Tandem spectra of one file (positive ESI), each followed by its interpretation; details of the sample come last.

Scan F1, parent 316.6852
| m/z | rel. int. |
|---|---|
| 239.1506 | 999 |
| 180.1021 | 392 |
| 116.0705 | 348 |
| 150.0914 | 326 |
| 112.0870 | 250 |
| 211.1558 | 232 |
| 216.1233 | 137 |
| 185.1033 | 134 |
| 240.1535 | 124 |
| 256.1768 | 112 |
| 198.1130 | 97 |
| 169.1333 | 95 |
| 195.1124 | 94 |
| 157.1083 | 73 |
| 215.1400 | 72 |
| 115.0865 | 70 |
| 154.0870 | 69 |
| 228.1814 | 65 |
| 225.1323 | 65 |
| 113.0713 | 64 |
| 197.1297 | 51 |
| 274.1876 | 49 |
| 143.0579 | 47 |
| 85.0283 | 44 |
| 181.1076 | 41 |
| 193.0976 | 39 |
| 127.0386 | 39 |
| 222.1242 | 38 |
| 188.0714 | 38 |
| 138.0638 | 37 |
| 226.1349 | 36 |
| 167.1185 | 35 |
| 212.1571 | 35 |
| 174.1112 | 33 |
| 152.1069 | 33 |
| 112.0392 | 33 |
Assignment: By mass alone: 116.0705 C5H10NO2+, 115.0865 C5H11N2O+, 113.0713 C5H9N2O+, 112.0870 C5H10N3+. Elutes at 192 s.

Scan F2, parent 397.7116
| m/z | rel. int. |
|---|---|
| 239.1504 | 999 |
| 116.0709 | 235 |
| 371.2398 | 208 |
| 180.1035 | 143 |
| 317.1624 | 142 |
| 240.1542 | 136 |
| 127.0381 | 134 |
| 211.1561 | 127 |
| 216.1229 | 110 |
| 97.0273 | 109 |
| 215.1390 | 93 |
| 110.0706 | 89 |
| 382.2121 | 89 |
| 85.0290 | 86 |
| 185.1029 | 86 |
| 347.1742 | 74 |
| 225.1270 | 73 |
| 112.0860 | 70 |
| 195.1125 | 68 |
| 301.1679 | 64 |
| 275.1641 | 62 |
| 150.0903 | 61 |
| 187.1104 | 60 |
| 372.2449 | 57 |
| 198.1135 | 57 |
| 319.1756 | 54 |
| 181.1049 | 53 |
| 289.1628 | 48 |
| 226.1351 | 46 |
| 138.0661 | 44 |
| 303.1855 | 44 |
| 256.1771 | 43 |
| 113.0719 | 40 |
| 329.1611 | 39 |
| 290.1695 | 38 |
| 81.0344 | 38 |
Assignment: By mass alone: 116.0709 C5H10NO2+, 85.0290 C4H5O2+. Elutes at 193 s.

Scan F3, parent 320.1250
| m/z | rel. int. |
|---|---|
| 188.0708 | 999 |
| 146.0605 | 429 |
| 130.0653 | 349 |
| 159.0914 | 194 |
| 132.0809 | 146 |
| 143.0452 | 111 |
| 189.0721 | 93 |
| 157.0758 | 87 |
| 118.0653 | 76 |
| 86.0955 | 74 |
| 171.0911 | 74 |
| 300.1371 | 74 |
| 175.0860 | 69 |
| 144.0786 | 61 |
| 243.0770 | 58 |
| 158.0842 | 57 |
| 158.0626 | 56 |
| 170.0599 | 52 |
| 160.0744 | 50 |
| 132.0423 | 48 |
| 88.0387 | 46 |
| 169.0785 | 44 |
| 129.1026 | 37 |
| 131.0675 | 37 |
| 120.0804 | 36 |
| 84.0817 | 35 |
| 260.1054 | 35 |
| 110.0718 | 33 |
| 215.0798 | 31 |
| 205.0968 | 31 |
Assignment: Tentatively aspartyltryptophan, NC(CC(=O)O)C(=O)NC(Cc1c[nH]c2ccccc12)C(=O)O or a related isomer (C15H17N3O5, [M+H]+). Class: Carboxylic acids and derivatives. Elutes at 199 s.
Candidates for C15H17N3O5 [M+H]+, with the chance of each: aspartyltryptophan, NC(CC(=O)O)C(=O)NC(Cc1c[nH]c2ccccc12)C(=O)O: 0.60; NC(CC(=O)NC(Cc1c[nH]c2ccccc12)C(=O)O)C(=O)O: 0.04; other: 0.36
Peaks: 88.0387 = C3H6NO2+; 118.0653 = C8H8N+; 130.0653 = C9H8N+; 132.0809 = C9H10N+; 143.0452 = C5H7N2O3+; 146.0605 = C9H8NO+; 157.0758 = C10H9N2+; 159.0914 = C10H11N2+; 170.0599 = C11H8NO+; 171.0911 = C11H11N2+; 175.0860 = C10H11N2O+; 188.0708 = C11H10NO2+; 243.0770 = C13H11N2O3+

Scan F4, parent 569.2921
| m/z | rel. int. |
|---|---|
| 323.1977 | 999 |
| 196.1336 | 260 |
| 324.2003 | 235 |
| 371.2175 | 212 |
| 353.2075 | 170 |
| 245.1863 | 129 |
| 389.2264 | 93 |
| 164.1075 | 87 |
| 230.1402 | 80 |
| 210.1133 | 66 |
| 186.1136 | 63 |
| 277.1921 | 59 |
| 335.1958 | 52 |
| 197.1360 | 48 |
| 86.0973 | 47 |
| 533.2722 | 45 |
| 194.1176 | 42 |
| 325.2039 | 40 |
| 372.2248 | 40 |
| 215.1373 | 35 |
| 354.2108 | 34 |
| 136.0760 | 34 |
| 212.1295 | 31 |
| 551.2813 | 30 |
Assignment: Neutral losses: C12H20O10 to 245.1863. By mass alone: 164.1075 C10H14NO+. Elutes at 199 s.

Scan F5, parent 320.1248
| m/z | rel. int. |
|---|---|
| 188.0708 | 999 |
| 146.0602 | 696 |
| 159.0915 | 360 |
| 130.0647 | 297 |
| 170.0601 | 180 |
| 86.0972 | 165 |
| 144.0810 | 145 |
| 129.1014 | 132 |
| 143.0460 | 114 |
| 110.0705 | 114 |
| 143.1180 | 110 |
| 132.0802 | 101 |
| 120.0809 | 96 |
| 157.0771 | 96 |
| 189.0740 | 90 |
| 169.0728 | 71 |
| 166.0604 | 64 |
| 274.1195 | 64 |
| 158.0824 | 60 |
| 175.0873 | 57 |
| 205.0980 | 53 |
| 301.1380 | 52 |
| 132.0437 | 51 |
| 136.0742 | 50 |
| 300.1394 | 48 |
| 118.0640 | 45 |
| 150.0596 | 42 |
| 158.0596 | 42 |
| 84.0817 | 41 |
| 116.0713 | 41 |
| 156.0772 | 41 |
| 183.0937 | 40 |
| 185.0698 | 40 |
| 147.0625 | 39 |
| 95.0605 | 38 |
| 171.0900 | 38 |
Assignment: Tentatively aspartyltryptophan, NC(CC(=O)O)C(=O)NC(Cc1c[nH]c2ccccc12)C(=O)O or a related isomer (C15H17N3O5, [M+H]+). Class: Carboxylic acids and derivatives. Elutes at 201 s.
Candidates for C15H17N3O5 [M+H]+, with the chance of each: aspartyltryptophan, NC(CC(=O)O)C(=O)NC(Cc1c[nH]c2ccccc12)C(=O)O: 0.59; NC(CC(=O)NC(Cc1c[nH]c2ccccc12)C(=O)O)C(=O)O: 0.04; other: 0.37
Peaks: 84.0817 = C5H10N+; 86.0972 = C5H12N+; 110.0705 = C5H8N3+; 116.0713 = C5H10NO2+; 120.0809 = C8H10N+; 130.0647 = C9H8N+; 132.0437 = C8H6NO+; 132.0802 = C9H10N+; 143.0460 = C5H7N2O3+; 144.0810 = C10H10N+; 146.0602 = C9H8NO+; 156.0772 = C6H10N3O2+; 157.0771 = C10H9N2+; 158.0596 = C10H8NO+; 159.0915 = C10H11N2+; 166.0604 = C7H8N3O2+; 170.0601 = C11H8NO+; 175.0873 = C10H11N2O+; 188.0708 = C11H10NO2+; 205.0980 = C11H13N2O2+; 274.1195 = C14H16N3O3+

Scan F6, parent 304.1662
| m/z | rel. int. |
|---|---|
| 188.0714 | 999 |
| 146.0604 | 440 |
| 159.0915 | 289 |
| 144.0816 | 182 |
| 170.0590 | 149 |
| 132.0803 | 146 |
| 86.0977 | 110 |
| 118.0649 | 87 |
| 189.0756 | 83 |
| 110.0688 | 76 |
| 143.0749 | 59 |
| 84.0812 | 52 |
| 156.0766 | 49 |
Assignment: Tentatively Val-trp, CC(C)C(N)C(=O)NC(Cc1c[nH]c2ccccc12)C(=O)O or a related isomer (C16H21N3O3, [M+H]+). Class: Carboxylic acids and derivatives. Elutes at 213 s.
Candidates for C16H21N3O3 [M+H]+, with the chance of each: Val-trp, CC(C)C(N)C(=O)NC(Cc1c[nH]c2ccccc12)C(=O)O: 0.62; 2-(2-aminopentanoylamino)-3-(1H-indol-3-yl)propanoic acid, CCCC(N)C(=O)NC(Cc1c[nH]c2ccccc12)C(=O)O: 0.07; tryptophylvaline, CC(C)C(NC(=O)C(N)Cc1c[nH]c2ccccc12)C(=O)O: 0.04; other: 0.27
Peaks: 84.0812 = C5H10N+; 118.0649 = C8H8N+; 132.0803 = C9H10N+; 144.0816 = C10H10N+; 146.0604 = C9H8NO+; 156.0766 = C6H10N3O2+; 159.0915 = C10H11N2+; 188.0714 = C11H10NO2+

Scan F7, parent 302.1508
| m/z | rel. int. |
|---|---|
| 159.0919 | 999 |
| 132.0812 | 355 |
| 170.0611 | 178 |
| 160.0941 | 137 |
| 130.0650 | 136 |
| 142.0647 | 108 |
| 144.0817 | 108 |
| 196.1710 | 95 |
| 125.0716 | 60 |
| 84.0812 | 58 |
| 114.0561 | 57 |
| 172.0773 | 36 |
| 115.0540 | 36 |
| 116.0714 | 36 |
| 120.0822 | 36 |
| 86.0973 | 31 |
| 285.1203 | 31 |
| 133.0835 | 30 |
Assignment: [M+H]+ of C16H19N3O3; probably trp-pro, NC(Cc1c[nH]c2ccccc12)C(=O)N1CCCC1C(=O)O or a near isomer. Class: Carboxylic acids and derivatives. Elutes at 218 s.
Candidates for C16H19N3O3 [M+H]+, with the chance of each: trp-pro, NC(Cc1c[nH]c2ccccc12)C(=O)N1CCCC1C(=O)O: 0.84; other: 0.16
Peaks: 84.0812 = C5H10N+; 125.0716 = C6H9N2O+; 130.0650 = C9H8N+; 132.0812 = C9H10N+; 142.0647 = C10H8N+; 144.0817 = C10H10N+; 159.0919 = C10H11N2+; 170.0611 = C11H8NO+

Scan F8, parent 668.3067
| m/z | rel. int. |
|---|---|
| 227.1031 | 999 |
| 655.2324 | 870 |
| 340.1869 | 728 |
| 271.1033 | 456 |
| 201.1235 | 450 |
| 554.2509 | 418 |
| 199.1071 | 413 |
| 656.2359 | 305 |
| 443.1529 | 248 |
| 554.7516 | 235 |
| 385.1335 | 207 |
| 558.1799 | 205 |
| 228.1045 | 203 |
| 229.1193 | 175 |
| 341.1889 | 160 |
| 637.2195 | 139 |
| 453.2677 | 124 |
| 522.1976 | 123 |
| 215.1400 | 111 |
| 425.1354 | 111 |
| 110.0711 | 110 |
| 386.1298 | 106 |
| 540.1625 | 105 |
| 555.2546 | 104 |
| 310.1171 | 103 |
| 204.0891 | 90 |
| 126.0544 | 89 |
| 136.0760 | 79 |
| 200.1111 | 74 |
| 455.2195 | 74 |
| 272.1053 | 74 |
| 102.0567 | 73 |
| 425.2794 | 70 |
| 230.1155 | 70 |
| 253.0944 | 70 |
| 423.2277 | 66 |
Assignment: By mass alone: 136.0760 C8H10NO+, 110.0711 C5H8N3+. Elutes at 220 s.

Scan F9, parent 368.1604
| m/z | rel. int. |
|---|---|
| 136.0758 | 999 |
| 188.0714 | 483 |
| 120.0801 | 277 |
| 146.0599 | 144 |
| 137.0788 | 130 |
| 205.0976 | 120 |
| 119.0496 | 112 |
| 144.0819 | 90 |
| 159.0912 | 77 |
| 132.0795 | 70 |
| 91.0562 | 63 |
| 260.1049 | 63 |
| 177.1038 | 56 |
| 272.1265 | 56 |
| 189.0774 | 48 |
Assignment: [M+H]+ of C20H21N3O4; probably YW dipeptide, NC(Cc1ccc(O)cc1)C(=O)NC(Cc1c[nH]c2ccccc12)C(=O)O or a near isomer. Class: Carboxylic acids and derivatives. Elutes at 222 s.
Candidates for C20H21N3O4 [M+H]+, with the chance of each: YW dipeptide, NC(Cc1ccc(O)cc1)C(=O)NC(Cc1c[nH]c2ccccc12)C(=O)O: 0.73; other: 0.27
Peaks: 119.0496 = C8H7O+; 120.0801 = C8H10N+; 136.0758 = C8H10NO+; 144.0819 = C10H10N+; 146.0599 = C9H8NO+; 159.0912 = C10H11N2+; 188.0714 = C11H10NO2+; 205.0976 = C11H13N2O2+

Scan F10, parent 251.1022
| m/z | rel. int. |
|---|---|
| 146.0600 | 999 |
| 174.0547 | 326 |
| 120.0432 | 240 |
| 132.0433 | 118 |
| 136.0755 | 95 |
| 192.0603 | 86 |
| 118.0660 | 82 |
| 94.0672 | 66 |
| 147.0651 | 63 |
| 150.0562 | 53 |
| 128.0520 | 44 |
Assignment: [M+H]+ of C12H14N2O4; best candidate, uncertain: 2-acetamido-4-(2-aminophenyl)-4-oxobutanoic acid, CC(=O)NC(CC(=O)c1ccccc1N)C(=O)O. Class: Organooxygen compounds. Elutes at 230 s.
Candidates for C12H14N2O4 [M+H]+, with the chance of each: 2-acetamido-4-(2-aminophenyl)-4-oxobutanoic acid, CC(=O)NC(CC(=O)c1ccccc1N)C(=O)O: 0.64; other: 0.36
Peaks: 118.0660 = C8H8N+; 136.0755 = C8H10NO+; 146.0600 = C9H8NO+; 174.0547 = C10H8NO2+

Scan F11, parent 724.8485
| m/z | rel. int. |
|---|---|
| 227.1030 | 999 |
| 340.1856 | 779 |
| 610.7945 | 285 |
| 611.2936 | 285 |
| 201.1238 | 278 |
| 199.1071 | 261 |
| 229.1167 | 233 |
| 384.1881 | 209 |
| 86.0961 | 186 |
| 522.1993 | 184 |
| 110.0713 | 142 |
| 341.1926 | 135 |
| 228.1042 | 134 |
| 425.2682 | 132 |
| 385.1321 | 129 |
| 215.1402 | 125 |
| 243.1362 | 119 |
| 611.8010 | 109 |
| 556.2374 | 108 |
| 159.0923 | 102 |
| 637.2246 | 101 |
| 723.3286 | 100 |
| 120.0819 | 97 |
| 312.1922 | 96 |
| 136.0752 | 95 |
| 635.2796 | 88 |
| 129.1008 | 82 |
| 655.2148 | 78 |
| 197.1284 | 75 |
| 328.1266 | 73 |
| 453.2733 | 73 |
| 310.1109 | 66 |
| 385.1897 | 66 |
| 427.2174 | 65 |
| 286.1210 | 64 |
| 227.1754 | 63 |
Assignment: By mass alone: 159.0923 C10H11N2+, 110.0713 C5H8N3+, 86.0961 C5H12N+. Elutes at 236 s.

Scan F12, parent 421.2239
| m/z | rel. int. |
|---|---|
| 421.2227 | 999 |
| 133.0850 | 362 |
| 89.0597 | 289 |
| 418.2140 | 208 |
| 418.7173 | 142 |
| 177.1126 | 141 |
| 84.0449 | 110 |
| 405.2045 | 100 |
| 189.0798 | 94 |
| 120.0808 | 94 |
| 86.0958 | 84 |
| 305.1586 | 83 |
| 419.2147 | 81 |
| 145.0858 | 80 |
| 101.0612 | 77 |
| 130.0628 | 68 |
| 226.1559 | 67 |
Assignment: By mass alone: 120.0808 C8H10N+, 89.0597 C4H9O2+, 86.0958 C5H12N+, 84.0449 C4H6NO+. Elutes at 246 s.

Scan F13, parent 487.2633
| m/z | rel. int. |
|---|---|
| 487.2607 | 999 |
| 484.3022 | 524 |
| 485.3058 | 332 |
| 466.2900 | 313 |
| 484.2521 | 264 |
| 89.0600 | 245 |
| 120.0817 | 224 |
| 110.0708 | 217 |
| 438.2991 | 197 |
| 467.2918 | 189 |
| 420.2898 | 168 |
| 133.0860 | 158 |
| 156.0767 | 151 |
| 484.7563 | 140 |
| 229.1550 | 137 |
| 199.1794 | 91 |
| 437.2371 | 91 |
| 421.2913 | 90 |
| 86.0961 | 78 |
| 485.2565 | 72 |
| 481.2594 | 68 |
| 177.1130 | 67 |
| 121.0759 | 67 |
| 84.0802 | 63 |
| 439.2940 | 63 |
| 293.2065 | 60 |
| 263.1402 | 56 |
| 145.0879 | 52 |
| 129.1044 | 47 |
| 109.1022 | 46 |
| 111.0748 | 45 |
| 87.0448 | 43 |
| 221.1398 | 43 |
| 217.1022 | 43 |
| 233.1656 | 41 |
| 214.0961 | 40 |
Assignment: By mass alone: 156.0767 C6H10N3O2+, 133.0860 C6H13O3+, 121.0759 C7H9N2+, 120.0817 C8H10N+, 110.0708 C5H8N3+, 89.0600 C4H9O2+, 87.0448 C4H7O2+, 86.0961 C5H12N+, 84.0802 C5H10N+. Elutes at 253 s.

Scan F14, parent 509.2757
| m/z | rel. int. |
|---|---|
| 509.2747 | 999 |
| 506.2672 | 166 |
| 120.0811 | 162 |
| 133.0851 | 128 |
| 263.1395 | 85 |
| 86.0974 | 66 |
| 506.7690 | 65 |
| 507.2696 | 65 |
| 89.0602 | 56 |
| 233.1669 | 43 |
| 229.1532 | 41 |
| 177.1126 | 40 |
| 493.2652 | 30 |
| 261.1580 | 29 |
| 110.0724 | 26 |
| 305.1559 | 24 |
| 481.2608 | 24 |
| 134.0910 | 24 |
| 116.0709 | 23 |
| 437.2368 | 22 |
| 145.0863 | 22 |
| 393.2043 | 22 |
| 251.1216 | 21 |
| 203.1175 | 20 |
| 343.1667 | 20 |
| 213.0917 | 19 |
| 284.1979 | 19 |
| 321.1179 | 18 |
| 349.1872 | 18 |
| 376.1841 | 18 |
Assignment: By mass alone: 145.0863 C7H13O3+, 120.0811 C8H10N+, 116.0709 C5H10NO2+, 89.0602 C4H9O2+. Elutes at 254 s.

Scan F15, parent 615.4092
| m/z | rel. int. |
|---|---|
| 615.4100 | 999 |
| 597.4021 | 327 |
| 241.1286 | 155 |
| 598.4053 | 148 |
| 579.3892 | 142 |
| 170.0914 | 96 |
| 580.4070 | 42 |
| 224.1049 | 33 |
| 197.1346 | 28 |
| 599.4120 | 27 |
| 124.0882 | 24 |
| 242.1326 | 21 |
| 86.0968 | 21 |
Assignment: [M+H]+ of C34H54N4O6; best candidate, uncertain: CC(CCC(=O)O)C1CCC2C3C(O)CC4CC(NCCC(=O)NC(Cc5cncn5C)C(=O)O)CCC4(C)C3CCC12C. Class: Steroids and steroid derivatives. Elutes at 273 s.
Candidates for C34H54N4O6 [M+H]+, with the chance of each: CC(CCC(=O)O)C1CCC2C3C(O)CC4CC(NCCC(=O)NC(Cc5cncn5C)C(=O)O)CCC4(C)C3CCC12C: 0.54; CC(CCC(=O)NCCC(=O)NC(Cc1cncn1C)C(=O)O)C1CCC2C3CCC4CC(O)CCC4(C)C3CC(O)C12C (in silico): 0.06; other: 0.40
Peaks: 86.0968 = C5H12N+; 579.3892 = C34H51N4O4+; 597.4021 = C34H53N4O5+; 615.4100 = C34H55N4O6+ precursor

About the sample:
Sample origin: Kyphosus
Mass spectrometer: maXis
Extract: 50% MeOH/H2O
Material: gut digesta
Gut section: midgut 2
Method: polar C18, ESI positive, DDA, maXis HD
Project: Fishgut Samples from Kona June 2019
